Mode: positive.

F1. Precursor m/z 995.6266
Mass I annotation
70.065 999 C4H8N+
72.081 164 C4H10N+
84.081 777 C5H10N+
86.096 92 C5H12N+
115.087 282 C5H11N2O+
129.102 808 C6H13N2O+
169.134 267 C9H17N2O+
183.149 130 C10H19N2O+
185.165 92 C10H21N2O+
197.128 157 C10H17N2O2+
198.124 275 C9H16N3O2+
210.160 87 C11H20N3O+
211.144 103 C11H19N2O2+
216.135 469 C9H18N3O3+
226.119 538 C10H16N3O3+
238.155 78 C12H20N3O2+
244.130 91 C10H18N3O4+
256.166 132 C12H22N3O3+
257.161 109 C11H21N4O3+
258.145 170 C11H20N3O4+
270.180 87
297.192 231
315.203 206
337.187 96
341.255 75 C17H33N4O3+
369.250 111
372.225 521
428.287 72
Annotation: Tentative composition C46H83N12O12+. Estimated probability 0.81. Eluted at 204 s.

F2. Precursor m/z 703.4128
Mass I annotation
70.065 165 C4H8N+
78.900 32
84.044 138 C4H6NO+
84.081 143 C5H10N+
86.096 54 C5H12N+
101.071 37
129.102 138 C6H13N2O+
139.840 37
152.033 45 C5H7NNaO3+
169.059 84
266.112 267
304.201 179
350.204 167
399.863 40
429.248 42
447.259 580
496.841 48
530.296 165
558.287 44
575.317 999
576.318 73
703.413 690 precursor
Annotation: C32H56N8NaO8+; most likely C32H56N8O8 as [M+Na]+. No structure assigned. This ion alone may not settle the call. Estimated probability 0.89. Eluted at 198 s.

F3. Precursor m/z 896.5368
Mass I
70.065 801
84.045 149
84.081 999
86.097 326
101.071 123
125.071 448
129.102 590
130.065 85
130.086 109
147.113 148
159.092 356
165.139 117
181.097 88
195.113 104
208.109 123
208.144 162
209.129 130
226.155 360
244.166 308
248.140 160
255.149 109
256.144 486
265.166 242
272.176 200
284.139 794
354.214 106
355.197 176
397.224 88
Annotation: Low-mass fragments fit 165.139 C10H17N2+, 159.092 C10H11N2+, 147.113 C6H15N2O2+, 130.086 C6H12NO2+, 130.065 C9H8N+, 129.102 C6H13N2O+, 125.071 C6H9N2O+, 101.071 C4H9N2O+, 86.097 C5H12N+, 84.081 C5H10N+, 84.045 C4H6NO+, 70.065 C4H8N+. Possible markers: 159.092 (tryptophan immonium), 86.097 (leucine or isoleucine immonium), 84.081 (lysine or pipecolate immonium). No confident formula. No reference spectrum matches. Eluted at 202 s.

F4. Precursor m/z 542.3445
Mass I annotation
70.065 845 C4H8N+
84.081 929 C5H10N+
86.097 184 C5H12N+
125.071 502 C6H9N2O+
129.102 520 C6H13N2O+
130.065 117 C9H8N+
159.092 260 C10H11N2+
165.139 159 C10H17N2+
170.060 95 C11H8NO+
208.145 197 C11H18N3O+
209.129 212 C11H17N2O2+
226.155 453 C11H20N3O2+
248.139 144 C13H18N3O2+
255.149 117 C16H19N2O+
256.145 519 C15H18N3O+
265.166 257 C13H21N4O2+
272.176 296 C16H22N3O+
277.166 93 C14H21N4O2+
284.139 999 C16H18N3O2+
285.142 91
300.171 178 C17H22N3O2+
394.224 112 C22H28N5O2+
397.224 149 C22H29N4O3+
412.234 121 C22H30N5O3+
414.250 112 C22H32N5O3+
524.335 169 C28H42N7O3+ loss of H2O
525.320 168 C28H41N6O4+ loss of NH3
542.345 436 precursor
Annotation: C28H44N7O4+; most likely C28H43N7O4 as [M+H]+. No structure assigned. Estimated probability 0.71. Eluted at 208 s.

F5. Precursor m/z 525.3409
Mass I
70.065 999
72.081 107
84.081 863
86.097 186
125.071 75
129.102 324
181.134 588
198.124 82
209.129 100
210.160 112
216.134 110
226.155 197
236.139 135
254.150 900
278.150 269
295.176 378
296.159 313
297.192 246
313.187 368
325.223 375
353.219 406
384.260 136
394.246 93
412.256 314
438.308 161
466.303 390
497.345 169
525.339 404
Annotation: Mass differences fit CO to 497.345. Low-mass fragments fit 129.102 C6H13N2O+, 125.071 C6H9N2O+, 86.097 C5H12N+, 84.081 C5H10N+, 72.081 C4H10N+, 70.065 C4H8N+. Possible markers: 86.097 (leucine or isoleucine immonium), 84.081 (lysine or pipecolate immonium), 70.065 (proline immonium). Candidate ion formulas, none certain: C25H45N6O6+, score 0.14. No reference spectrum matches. Eluted at 204 s.

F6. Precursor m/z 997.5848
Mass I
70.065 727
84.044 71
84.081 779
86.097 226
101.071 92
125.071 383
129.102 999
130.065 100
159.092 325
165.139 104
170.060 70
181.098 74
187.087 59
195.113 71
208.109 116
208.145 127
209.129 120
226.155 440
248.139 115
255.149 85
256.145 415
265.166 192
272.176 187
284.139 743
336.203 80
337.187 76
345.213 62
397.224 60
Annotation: Low-mass fragments fit 165.139 C10H17N2+, 159.092 C10H11N2+, 130.065 C9H8N+, 129.102 C6H13N2O+, 125.071 C6H9N2O+, 101.071 C4H9N2O+, 86.097 C5H12N+, 84.081 C5H10N+, 84.044 C4H6NO+, 70.065 C4H8N+. Possible markers: 159.092 (tryptophan immonium), 86.097 (leucine or isoleucine immonium), 84.081 (lysine or pipecolate immonium). No confident formula. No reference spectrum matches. Eluted at 209 s.

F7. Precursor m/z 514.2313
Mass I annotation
56.050 71 C3H6N+
70.065 308 C4H8N+
72.081 69 C4H10N+
84.045 594 C4H6NO+
84.081 179 C5H10N+
86.097 100 C5H12N+
101.071 74 C4H9N2O+
102.055 270 C4H8NO2+
104.053 45 C4H10NS+
110.071 264 C5H8N3+
112.076 73
112.087 27 C5H10N3+
129.066 62 C5H9N2O2+
129.102 123 C6H13N2O+
130.050 86 C5H8NO3+
136.076 27 C8H10NO+
143.081 122 C6H11N2O2+
191.085 49
241.081 26
310.118 42
328.131 271 C12H23N3NaO4S+
381.194 642
382.196 70
409.189 69 C17H30N4NaO4S+
427.199 244 C17H32N4NaO5S+ loss of C3H5NO2
452.231 68 C19H35N5NaO4S+ loss of CH2O3
496.222 123 C20H35N5NaO6S+ loss of H2O
514.231 999 precursor
Annotation: C20H37N5NaO7S+; most likely C20H37N5O7S as [M+Na]+. No structure assigned. This ion alone may not settle the call. Estimated probability 0.88. Eluted at 200 s.

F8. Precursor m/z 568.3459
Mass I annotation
70.065 999 C4H8N+
71.069 20
84.081 55 C5H10N+
101.071 33
115.087 291 C5H11N2O+
129.066 42 C5H9N2O2+
129.102 115 C6H13N2O+
130.086 42 C6H12NO2+
147.113 63 C6H15N2O2+
157.061 20
169.133 199 C9H17N2O+
197.128 61 C10H17N2O2+
198.123 130 C9H16N3O2+
226.119 408 C10H16N3O3+
227.122 22
239.150 38
240.134 36
244.129 45 C10H18N3O4+
257.161 79 C11H21N4O3+
258.144 127 C11H20N3O4+
275.171 49 C11H23N4O4+
337.187 55 C16H25N4O4+
354.214 25
372.224 456 C16H30N5O5+
373.227 44
568.346 69 precursor
Annotation: [M+H]+ of C26H45N7O7; probably CC(C)C(NC(=O)C1CCCN1)C(=O)N1CCCC1C(=O)NC(CCC(N)=O)C(=O)NC(CCCCN)C(=O)O or a near isomer. Estimated probability 0.75. Eluted at 210 s.
Structure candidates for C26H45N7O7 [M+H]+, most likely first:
  CC(C)C(NC(=O)C1CCCN1)C(=O)N1CCCC1C(=O)NC(CCC(N)=O)C(=O)NC(CCCCN)C(=O)O, p=75%
  not listed, p=25%

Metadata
Organism or sample type: Escherichia coli
Acquired on: Q Exactive
Preparation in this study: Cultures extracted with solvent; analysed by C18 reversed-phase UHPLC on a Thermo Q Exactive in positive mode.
Study design: Untargeted metabolomics of cheese-associated microbial cultures, including bacterial and fungal isolates grown alone and in co-culture with E. coli strains. The design includes monocultures and pairwise co-cultures plus solvent, wash and standard runs.
Method: C18 RP-UHPLC positive, Q Exactive
Study: cheese cultures - Jan 2018
MassIVE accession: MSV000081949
